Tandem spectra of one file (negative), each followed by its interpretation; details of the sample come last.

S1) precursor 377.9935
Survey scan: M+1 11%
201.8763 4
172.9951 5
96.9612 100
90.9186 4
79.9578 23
Reads as inorganic or metal-containing ion. Estimated probability 0.65. Elutes at 15.1 min. Collision energy 53.

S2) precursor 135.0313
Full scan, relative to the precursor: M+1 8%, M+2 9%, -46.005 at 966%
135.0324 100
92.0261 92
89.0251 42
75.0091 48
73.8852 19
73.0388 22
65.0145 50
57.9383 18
The ion is C5H3N4O-. Elutes at 11.5 min. Collision energy 53.

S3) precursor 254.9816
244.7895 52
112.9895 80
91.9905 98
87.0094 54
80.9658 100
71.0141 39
Tentative composition C6H7O9S-. Estimated probability 0.50. Elutes at 11.4 min. Collision energy 53.
Structure candidates for C6H8O9S [M-H]-, most likely first: ascorbic acid 2-sulfate, O=C1OC(C(O)CO)C(O)=C1OS(=O)(=O)O: 0.25 | not listed: 0.75
Annotated peaks: 87.0094 = C3H3O3- | 80.9658 = HO3S- | 71.0141 = C3H3O2-

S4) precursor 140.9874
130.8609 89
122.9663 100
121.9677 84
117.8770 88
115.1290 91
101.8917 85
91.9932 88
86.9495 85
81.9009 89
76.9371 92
Reads as inorganic or metal-containing ion. Estimated probability 0.65. Elutes at 12.2 min. Collision energy 53.

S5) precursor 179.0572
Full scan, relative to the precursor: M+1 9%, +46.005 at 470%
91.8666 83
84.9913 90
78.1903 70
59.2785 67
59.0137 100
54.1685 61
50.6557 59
Tentative composition C7H7N4O2-. Some main peaks are unassigned, so the spectrum may be mixed. Elutes at 15.4 min. Collision energy 53.

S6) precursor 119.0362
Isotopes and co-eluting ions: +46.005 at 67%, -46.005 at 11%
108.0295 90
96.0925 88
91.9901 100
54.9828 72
Tentative composition C5H3N4-. Some main peaks are unassigned, so the spectrum may be mixed. Elutes at 14.2 min. Collision energy 53.

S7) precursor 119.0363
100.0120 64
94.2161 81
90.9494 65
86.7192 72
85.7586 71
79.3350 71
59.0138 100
Tentative composition C5H3N4-. Some main peaks are unassigned, so the spectrum may be mixed. The spectrum may be mixed. Elutes at 10.7 min. Collision energy 53.

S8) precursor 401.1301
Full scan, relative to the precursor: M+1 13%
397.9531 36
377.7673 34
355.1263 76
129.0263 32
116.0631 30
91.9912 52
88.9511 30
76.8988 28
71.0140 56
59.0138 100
The ion is C14H25O13-. Elutes at 11.0 min. Collision energy 53.

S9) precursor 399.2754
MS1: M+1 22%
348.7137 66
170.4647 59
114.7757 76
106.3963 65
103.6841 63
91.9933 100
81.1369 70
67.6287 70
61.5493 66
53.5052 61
Tentative composition C22H39O6-. Some main peaks are unassigned, so the spectrum may be mixed. Elutes at 11.4 min. Collision energy 53.

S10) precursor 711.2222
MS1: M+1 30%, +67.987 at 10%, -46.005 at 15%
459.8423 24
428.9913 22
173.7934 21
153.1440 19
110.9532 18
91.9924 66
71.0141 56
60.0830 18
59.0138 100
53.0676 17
By mass alone: 71.0141 C3H3O2-, 59.0138 C2H3O2-. No confident formula. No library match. Elutes at 13.8 min. Collision energy 53.

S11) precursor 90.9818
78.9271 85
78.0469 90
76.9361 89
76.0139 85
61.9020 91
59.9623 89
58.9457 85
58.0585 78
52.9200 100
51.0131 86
Reads as inorganic or metal-containing ion. Estimated probability 0.65. The spectrum may be mixed. Elutes at 15.9 min. Collision energy 53.

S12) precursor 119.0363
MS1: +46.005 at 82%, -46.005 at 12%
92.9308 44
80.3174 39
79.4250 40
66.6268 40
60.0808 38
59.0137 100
Tentative composition C5H3N4-. Some main peaks are unassigned, so the spectrum may be mixed. Elutes at 14.8 min. Collision energy 53.

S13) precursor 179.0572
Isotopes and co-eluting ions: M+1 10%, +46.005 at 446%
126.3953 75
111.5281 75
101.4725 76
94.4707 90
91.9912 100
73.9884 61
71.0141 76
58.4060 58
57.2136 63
Tentative composition C7H7N4O2-. Some main peaks are unassigned, so the spectrum may be mixed. Elutes at 16.4 min. Collision energy 53.

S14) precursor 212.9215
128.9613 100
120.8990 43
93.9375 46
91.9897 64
Reads as inorganic or metal-containing ion. Estimated probability 0.65. Elutes at 10.7 min. Collision energy 53.

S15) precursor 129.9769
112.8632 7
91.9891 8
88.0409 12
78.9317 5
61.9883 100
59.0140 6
No confident formula. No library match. The spectrum may be mixed. Elutes at 13.1 min. Collision energy 53.

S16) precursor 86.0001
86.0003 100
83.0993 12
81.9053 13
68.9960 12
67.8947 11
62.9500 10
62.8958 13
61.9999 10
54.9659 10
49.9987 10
Reads as inorganic or metal-containing ion. Estimated probability 0.65. Elutes at 13.2 min. Collision energy 53.

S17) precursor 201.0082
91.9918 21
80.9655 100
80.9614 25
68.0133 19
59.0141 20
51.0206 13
By mass alone: 59.0141 C2H3O2-. Formula candidates: C5H5N4O3S-, score 0.10. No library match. Elutes at 11.4 min. Collision energy 53.

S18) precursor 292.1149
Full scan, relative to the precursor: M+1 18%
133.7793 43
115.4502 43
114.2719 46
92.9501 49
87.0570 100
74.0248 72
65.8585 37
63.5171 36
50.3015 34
Tentative composition C10H18N3O7-. Some main peaks are unassigned, so the spectrum may be mixed. Elutes at 13.9 min. Collision energy 53.

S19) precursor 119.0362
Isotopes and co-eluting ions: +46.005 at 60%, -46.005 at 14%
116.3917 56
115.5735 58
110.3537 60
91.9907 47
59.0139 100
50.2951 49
Tentative composition C5H3N4-. A better scan would help confirm this. Some main peaks are unassigned, so the spectrum may be mixed. Elutes at 15.4 min. Collision energy 53.

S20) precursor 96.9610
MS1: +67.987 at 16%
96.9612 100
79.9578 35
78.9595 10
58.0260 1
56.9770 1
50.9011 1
Reads as inorganic or metal-containing ion. Estimated probability 0.65. Elutes at 15.5 min. Collision energy 53.

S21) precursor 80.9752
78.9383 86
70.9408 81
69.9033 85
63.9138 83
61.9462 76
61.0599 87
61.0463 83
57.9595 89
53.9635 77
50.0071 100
Reads as inorganic or metal-containing ion. Estimated probability 0.65. Elutes at 13.3 min. Collision energy 53.

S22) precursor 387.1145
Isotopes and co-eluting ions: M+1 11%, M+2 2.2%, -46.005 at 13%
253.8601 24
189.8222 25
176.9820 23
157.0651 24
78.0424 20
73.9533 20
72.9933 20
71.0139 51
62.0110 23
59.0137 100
Tentative composition C13H23O13-. Estimated probability 0.72. Elutes at 11.4 min. Collision energy 53.
Annotated peaks: 157.0651 = C11H9O- | 72.9933 = C2HO3- | 71.0139 = C3H3O2- | 59.0137 = C2H3O2-

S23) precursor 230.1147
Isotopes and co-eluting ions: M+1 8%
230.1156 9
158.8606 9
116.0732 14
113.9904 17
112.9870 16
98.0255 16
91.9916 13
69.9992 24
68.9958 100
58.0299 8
By mass alone: 58.0299 C2H4NO-. No confident formula. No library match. Elutes at 10.6 min. Collision energy 53.

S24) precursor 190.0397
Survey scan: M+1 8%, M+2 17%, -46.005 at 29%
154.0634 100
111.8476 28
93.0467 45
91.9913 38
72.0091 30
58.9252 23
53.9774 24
Precursor loses HCl to 154.0634. By mass alone: 72.0091 C2H2NO2-. No confident formula. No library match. Elutes at 16.2 min. Collision energy 53.

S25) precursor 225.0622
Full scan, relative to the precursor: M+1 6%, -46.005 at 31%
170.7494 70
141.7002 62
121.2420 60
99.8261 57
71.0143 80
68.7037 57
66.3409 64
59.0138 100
Tentative composition C7H13O8-. Some main peaks are unassigned, so the spectrum may be mixed. Elutes at 15.3 min. Collision energy 53.

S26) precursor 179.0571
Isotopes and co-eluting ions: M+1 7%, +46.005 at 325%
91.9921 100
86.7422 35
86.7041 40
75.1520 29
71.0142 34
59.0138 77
Tentative composition C6H11O6-. Some main peaks are unassigned, so the spectrum may be mixed. Elutes at 14.4 min. Collision energy 53.

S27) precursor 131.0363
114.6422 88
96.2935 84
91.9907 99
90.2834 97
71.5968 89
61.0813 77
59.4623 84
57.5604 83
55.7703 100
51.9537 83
Tentative composition C6H3N4-. Some main peaks are unassigned, so the spectrum may be mixed. The spectrum may be mixed. Elutes at 14.3 min. Collision energy 53.

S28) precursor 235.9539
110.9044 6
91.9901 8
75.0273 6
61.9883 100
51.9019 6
Formula candidates: C5H3ClN3O4S-, score 0.12. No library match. Elutes at 14.3 min. Collision energy 53.

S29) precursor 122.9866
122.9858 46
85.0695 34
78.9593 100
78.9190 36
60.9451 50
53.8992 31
Reads as inorganic or metal-containing ion. Estimated probability 0.65. Elutes at 14.6 min. Collision energy 53.

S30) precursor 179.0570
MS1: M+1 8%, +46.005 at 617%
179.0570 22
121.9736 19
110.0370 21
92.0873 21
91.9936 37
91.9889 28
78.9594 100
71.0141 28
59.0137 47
By mass alone: 71.0141 C3H3O2-, 59.0137 C2H3O2-. No confident formula. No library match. Elutes at 11.7 min. Collision energy 53.

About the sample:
Sample origin: Mus musculus
Acquired on: Thermo Q Exactive Orbitrap
Time: 4 h after injection
Material: duodenum intestinal content
Treatment: vehicle (saline)
Sample: sample source: Intestinal content; chromatography: HILIC; Merck SeQuant ZIC-HILIC (150 x 2.1 mm, 5 µm); treatment group: Vehicle
Project: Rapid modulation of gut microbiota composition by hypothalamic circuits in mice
